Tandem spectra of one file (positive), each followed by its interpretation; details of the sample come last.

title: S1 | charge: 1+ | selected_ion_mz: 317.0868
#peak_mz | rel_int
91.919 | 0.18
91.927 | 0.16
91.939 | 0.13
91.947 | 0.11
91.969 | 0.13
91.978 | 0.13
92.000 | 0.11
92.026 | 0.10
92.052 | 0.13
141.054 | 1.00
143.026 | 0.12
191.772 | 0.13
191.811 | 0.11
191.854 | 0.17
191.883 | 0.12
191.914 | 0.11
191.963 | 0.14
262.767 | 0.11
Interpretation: Losses from the precursor: C6H8O6 to 141.054. Retention time: 4.0 min.

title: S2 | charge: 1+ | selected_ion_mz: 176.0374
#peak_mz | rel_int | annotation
69.042 | 0.10 | 
69.047 | 0.06 | 
69.050 | 0.06 | 
69.060 | 0.05 | 
69.065 | 0.06 | 
69.074 | 0.12 | 
69.095 | 0.06 | 
88.021 | 0.10 | C3H6NS+ loss of C3H4O3
91.915 | 0.06 | 
91.925 | 0.06 | 
91.940 | 0.05 | 
91.958 | 0.06 | 
92.051 | 0.05 | 
130.032 | 0.09 | C5H8NOS+ loss of CH2O2
134.027 | 1.00 | C4H8NO2S+ loss of C2H2O
143.029 | 0.06 | 
158.027 | 0.15 | C6H8NO2S+ loss of H2O
159.047 | 0.07 | 
Interpretation: Tentatively CC(=O)N1CSCC1C(=O)O (C6H9NO3S, [M+H]+). (p = 0.63). Retention time: 4.1 min.
Ranked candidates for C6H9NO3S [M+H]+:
  CC(=O)N1CSCC1C(=O)O (0.63)
  other (0.37)

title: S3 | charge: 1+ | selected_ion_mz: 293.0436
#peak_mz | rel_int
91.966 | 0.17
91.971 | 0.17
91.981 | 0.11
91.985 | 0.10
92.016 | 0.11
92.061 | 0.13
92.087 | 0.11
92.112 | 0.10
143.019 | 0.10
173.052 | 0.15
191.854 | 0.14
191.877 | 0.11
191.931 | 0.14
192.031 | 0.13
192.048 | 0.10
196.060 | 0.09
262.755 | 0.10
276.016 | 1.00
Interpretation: Losses from the precursor: NH3 to 276.016. Candidate ion formulas, none certain: C9H13N2O7S+ (36% of fragment height). Retention time: 2.9 min.

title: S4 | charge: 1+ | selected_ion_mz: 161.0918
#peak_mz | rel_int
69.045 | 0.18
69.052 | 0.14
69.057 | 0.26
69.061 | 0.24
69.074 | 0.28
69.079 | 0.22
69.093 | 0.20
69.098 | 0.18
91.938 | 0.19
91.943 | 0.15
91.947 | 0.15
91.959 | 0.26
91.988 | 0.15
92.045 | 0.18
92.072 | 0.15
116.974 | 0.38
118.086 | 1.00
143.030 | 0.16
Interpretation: Ion C6H13N2O3+, likely [M+H]+ of C6H12N2O3; structure open. Much of the strong signal is not assigned to this ion. Retention time: 3.2 min.

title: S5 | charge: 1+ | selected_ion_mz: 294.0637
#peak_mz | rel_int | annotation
70.921 | 0.10 | 
91.934 | 0.10 | 
91.943 | 0.13 | 
91.948 | 0.11 | 
91.961 | 0.10 | 
91.972 | 0.12 | 
91.975 | 0.10 | 
91.990 | 0.09 | 
92.001 | 0.09 | 
92.027 | 0.09 | 
92.064 | 0.10 | 
143.034 | 0.13 | 
191.800 | 0.11 | 
191.933 | 0.10 | 
191.980 | 0.13 | 
197.081 | 0.09 | C10H13O4+ loss of H3NO3S
214.107 | 1.00 | C10H16NO4+ loss of SO3
262.760 | 0.10 | 
Interpretation: Best ion formula, uncertain: C10H16NO7S+. (p = 0.60). Retention time: 4.6 min.

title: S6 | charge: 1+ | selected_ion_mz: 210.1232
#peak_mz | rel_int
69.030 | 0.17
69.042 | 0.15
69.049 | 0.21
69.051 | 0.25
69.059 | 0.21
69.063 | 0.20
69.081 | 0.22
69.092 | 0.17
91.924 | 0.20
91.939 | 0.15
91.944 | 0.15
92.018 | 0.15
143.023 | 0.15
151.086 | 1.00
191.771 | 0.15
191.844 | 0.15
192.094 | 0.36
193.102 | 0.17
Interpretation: Not annotated. Retention time: 3.6 min.

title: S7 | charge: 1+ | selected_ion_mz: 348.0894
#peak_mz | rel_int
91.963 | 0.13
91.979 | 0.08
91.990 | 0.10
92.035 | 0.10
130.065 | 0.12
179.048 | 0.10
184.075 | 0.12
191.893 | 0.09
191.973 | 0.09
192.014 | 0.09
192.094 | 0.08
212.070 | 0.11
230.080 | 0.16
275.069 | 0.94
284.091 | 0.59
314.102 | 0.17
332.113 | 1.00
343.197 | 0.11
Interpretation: Losses from the precursor: H2S to 314.102. Retention time: 1.9 min.

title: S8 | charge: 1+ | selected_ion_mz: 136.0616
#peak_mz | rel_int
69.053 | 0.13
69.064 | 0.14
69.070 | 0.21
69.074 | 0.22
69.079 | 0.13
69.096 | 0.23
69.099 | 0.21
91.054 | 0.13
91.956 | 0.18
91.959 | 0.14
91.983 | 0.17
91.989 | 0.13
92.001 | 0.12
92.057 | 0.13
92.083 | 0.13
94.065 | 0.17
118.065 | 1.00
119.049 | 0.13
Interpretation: Best ion formula, uncertain: C5H6N5+. Much of the strong signal is not assigned to this ion. Retention time: 2.0 min.

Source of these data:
Source: Homo sapiens
Mass spectrometer: LTQ Orbitrap
Study design: Postprandial urine metabolomics in a randomized, single-blinded, two-arm trial of bilberry (Vaccinium myrtillus) and blueberry (Vaccinium corymbosum) supplements. Urine was collected at baseline and several times after intake to follow metabolite kinetics. The data were used to test feature-based molecular networking with nutrition-specific spectral libraries.
Material: urine
Time: 0 min
Method: positive ionization, DDA, LTQ Orbitrap
Treatment: bilberry (Vaccinium myrtillus) supplement
Dataset: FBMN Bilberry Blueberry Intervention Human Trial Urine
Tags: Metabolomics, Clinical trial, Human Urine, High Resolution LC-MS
